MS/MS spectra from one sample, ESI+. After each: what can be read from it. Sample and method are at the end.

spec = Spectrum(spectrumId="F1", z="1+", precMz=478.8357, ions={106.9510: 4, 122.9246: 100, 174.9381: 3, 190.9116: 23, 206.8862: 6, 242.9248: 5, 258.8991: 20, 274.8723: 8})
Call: Likely inorganic or metal-containing ion. Confidence 0.80. tR 1.8 min.

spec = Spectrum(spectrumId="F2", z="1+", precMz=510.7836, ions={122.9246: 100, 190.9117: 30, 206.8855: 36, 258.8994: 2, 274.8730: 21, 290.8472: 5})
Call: Likely inorganic or metal-containing ion. Confidence 0.80. tR 1.8 min.

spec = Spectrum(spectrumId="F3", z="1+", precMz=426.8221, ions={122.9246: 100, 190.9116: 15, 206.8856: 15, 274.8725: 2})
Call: Likely inorganic or metal-containing ion. Confidence 0.80. tR 1.8 min.

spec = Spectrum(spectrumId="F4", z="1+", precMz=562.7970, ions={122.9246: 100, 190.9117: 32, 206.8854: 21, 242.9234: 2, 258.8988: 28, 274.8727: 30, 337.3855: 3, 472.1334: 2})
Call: Likely inorganic or metal-containing ion. Confidence 0.80. tR 1.8 min.

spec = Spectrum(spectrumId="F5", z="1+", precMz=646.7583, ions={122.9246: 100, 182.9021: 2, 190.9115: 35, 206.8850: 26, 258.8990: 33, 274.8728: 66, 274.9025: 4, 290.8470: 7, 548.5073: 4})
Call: Likely inorganic or metal-containing ion. Confidence 0.80. tR 1.8 min.

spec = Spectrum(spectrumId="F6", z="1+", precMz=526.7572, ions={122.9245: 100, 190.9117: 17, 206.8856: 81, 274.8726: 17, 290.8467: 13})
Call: Likely inorganic or metal-containing ion. Confidence 0.80. tR 1.8 min.

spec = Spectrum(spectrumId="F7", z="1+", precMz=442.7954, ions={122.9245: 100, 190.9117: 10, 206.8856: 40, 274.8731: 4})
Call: Likely inorganic or metal-containing ion. Confidence 0.80. tR 1.8 min.

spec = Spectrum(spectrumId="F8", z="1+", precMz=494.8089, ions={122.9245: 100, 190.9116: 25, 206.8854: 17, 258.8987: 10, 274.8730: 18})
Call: Likely inorganic or metal-containing ion. Confidence 0.80. tR 1.8 min.

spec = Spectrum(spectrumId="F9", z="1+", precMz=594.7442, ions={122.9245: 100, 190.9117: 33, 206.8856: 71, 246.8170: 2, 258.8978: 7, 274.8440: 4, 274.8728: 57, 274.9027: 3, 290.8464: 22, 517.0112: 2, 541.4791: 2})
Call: Likely inorganic or metal-containing ion. Confidence 0.80. tR 1.8 min.

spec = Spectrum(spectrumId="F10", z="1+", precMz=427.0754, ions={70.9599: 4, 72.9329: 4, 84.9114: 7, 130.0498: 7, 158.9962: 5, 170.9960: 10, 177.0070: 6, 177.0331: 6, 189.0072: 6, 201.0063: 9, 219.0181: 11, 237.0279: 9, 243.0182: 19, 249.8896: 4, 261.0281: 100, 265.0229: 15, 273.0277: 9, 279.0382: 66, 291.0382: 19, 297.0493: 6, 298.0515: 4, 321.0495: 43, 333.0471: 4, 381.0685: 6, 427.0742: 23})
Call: Losses from the precursor: C6H10O5 to 265.0229. Fragments with one fitting formula: 130.0498 C5H8NO3+. tR 1.8 min.

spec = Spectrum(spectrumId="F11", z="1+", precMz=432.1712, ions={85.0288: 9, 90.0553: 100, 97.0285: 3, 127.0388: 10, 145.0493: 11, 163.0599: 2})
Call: Candidate ion formulas, none certain: C15H30NO13+ 0.83. Under C15H30NO13+: main product ions: 145.0493 C6H9O4+, 127.0388 C6H7O3+, 85.0288 C4H5O2+. tR 1.8 min.

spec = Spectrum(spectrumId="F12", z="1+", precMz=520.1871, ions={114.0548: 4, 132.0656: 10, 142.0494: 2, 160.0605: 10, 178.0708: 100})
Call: Best ion formula, uncertain: C18H34NO16+. Confidence 0.85. tR 1.8 min.
Fragment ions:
  132.0656 = C5H10NO3+
  160.0605 = C6H10NO4+
  178.0708 = C6H12NO5+

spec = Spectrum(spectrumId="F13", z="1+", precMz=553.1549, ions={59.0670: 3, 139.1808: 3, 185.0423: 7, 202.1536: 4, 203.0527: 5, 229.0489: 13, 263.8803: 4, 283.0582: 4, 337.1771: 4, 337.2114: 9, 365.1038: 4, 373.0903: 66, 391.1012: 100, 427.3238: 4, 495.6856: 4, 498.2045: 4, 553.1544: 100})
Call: Best ion formula, uncertain: C25H29O14+. A better scan would help confirm this. Confidence 0.70. tR 1.9 min.
Ranked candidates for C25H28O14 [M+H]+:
  6-Hydroxymyricetin 3,6,3',5'-tetramethyl ether 7-glucoside, COc1cc(-c2oc3cc(OC4OC(CO)C(O)C(O)C4O)c(OC)c(O)c3c(=O)c2OC)cc(OC)c1O (0.12)
  COc1cc(OC2OC(CO)C(O)C(O)C2O)c2c(c1)OC1C(O)Oc3cc(OC)c(OC)cc3C1(O)C2=O (0.09)
  not listed (0.79)
Fragment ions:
  229.0489 = C13H9O4+
  391.1012 = C19H19O9+
  553.1544 = C25H29O14+ precursor

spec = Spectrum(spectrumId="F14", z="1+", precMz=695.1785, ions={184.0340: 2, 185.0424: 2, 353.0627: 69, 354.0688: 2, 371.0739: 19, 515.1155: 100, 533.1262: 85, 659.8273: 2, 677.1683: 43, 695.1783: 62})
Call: Best ion formula, uncertain: C29H36NaO18+. Confidence 0.60. tR 1.9 min.
Fragment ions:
  353.0627 = C17H14NaO7+
  371.0739 = C17H16NaO8+
  515.1155 = C23H24NaO12+
  533.1262 = C23H26NaO13+
  677.1683 = C29H34NaO17+
  695.1783 = C29H36NaO18+ precursor

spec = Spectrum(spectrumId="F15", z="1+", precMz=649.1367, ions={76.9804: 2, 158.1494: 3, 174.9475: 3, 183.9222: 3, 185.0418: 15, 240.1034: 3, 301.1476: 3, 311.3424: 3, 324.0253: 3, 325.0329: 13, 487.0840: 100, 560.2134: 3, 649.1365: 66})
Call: [M+Na]+ of C27H30O17; a weak lead is q-Gal-glu, O=c1c(OC2OC(CO)C(O)C(O)C2O)c(-c2ccc(O)c(O)c2)oc2cc(OC3OC(CO)C(O)C(O)C3O)cc(O)c12 or something close to it. Class: Flavonoids. Confidence 0.52. tR 2.0 min.
Fragment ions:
  185.0418 = C6H10NaO5+
  487.0840 = C21H20NaO12+
  649.1365 = C27H30NaO17+ precursor

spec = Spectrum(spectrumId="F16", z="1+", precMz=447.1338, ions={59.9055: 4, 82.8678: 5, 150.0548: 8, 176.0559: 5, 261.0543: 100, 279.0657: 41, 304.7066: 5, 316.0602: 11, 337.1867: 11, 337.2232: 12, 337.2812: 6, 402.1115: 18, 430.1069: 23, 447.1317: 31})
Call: Losses from the precursor: NH3 to 430.1069, CH3NO to 402.1115. Candidate ion formulas, none certain: C28H19N2O4+ 0.85; C20H23N4O6S+ 0.10. Under C28H19N2O4+: main product ions: 430.1069 C28H16NO4+, 402.1115 C27H16NO3+, 316.0602 C19H10NO4+, 279.0657 C17H11O4+, 261.0543 C17H9O3+, 150.0548 C8H8NO2+. tR 3.3 min.

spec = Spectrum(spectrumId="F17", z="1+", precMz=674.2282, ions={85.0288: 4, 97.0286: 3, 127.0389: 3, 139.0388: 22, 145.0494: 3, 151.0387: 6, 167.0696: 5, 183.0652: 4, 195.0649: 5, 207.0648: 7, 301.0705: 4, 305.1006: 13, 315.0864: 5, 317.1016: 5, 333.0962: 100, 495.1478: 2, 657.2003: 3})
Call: [M+NH4]+ of C29H36O17; a weak lead is COc1cc(C2Oc3cc(O)cc(OC4OC(CO)C(O)C(O)C4O)c3C=C2OC2OC(CO)C(O)C(O)C2O)cc(OC)c1O or something close to it. Class: Flavonoids. Confidence 0.50. tR 3.5 min.
Ranked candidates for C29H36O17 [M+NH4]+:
  COc1cc(C2Oc3cc(O)cc(OC4OC(CO)C(O)C(O)C4O)c3C=C2OC2OC(CO)C(O)C(O)C2O)cc(OC)c1O (0.09)
  COc1cc(C2Oc3cc(O)cc(O)c3C=C2OC2OC(COC3OC(CO)C(O)C(O)C3O)C(O)C(O)C2O)cc(OC)c1O (0.04)
  COc1cc(C2Oc3cc(O)cc(O)c3C=C2OC2OC(CO)C(O)C(O)C2OC2OC(CO)C(O)C(O)C2O)cc(OC)c1O (0.04)
  not listed (0.83)
Fragment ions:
  85.0288 = C4H5O2+
  139.0388 = C7H7O3+
  151.0387 = C8H7O3+
  167.0696 = C9H11O3+
  195.0649 = C10H11O4+
  207.0648 = C11H11O4+
  301.0705 = C16H13O6+
  315.0864 = C17H15O6+
  317.1016 = C17H17O6+
  333.0962 = C17H17O7+

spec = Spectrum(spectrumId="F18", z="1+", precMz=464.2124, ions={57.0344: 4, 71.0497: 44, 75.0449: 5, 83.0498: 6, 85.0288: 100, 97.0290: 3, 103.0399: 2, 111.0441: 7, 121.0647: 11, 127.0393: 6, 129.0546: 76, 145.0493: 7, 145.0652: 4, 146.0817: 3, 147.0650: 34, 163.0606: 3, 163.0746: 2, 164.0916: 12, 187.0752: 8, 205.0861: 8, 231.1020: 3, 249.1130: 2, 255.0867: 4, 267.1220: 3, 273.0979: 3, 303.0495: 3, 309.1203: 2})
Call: [M+NH4]+ of C20H30O11; a weak lead is CC1OC(OCC2OC(OCCc3ccc(O)cc3)C(O)C(O)C2O)C(O)C(O)C1O or something close to it. Confidence 0.51. tR 3.5 min.
Ranked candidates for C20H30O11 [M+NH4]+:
  crosatoside B, CC1OC(OC2C(OCCc3ccc(O)cc3)OC(CO)C(O)C2O)C(O)C(O)C1O (0.08)
  CC1OC(OCC2OC(Oc3ccc(CCO)cc3)C(O)C(O)C2O)C(O)C(O)C1O (0.07)
  CC1OC(OCC2OC(OCCc3ccc(O)cc3)C(O)C(O)C2O)C(O)C(O)C1O (0.05)
  not listed (0.80)
Fragment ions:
  57.0344 = C3H5O+
  71.0497 = C4H7O+
  75.0449 = C3H7O2+
  83.0498 = C5H7O+
  85.0288 = C4H5O2+
  111.0441 = C6H7O2+
  121.0647 = C8H9O+
  127.0393 = C6H7O3+
  129.0546 = C6H9O3+
  145.0493 = C6H9O4+
  147.0650 = C6H11O4+
  164.0916 = C6H14NO4+
  187.0752 = C12H11O2+
  205.0861 = C12H13O3+
  255.0867 = C12H15O6+

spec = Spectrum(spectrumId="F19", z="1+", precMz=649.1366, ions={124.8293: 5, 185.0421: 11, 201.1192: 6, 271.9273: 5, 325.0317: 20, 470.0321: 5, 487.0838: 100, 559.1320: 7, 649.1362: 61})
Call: [M+Na]+ of C27H30O17; a weak lead is q-Gal-glu, O=c1c(OC2OC(CO)C(O)C(O)C2O)c(-c2ccc(O)c(O)c2)oc2cc(OC3OC(CO)C(O)C(O)C3O)cc(O)c12 or something close to it. Class: Flavonoids. Confidence 0.52. tR 3.5 min.
Fragment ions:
  185.0421 = C6H10NaO5+
  325.0317 = C15H10NaO7+
  487.0838 = C21H20NaO12+
  649.1362 = C27H30NaO17+ precursor

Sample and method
Sample origin: Thunbergia battiscombei
Acquired on: Orbitrap Fusion
Study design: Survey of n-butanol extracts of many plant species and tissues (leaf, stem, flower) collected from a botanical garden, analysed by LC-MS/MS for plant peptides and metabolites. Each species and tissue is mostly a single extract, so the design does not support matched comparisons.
Material: flower
Setting: botanical garden, adult live plants
Data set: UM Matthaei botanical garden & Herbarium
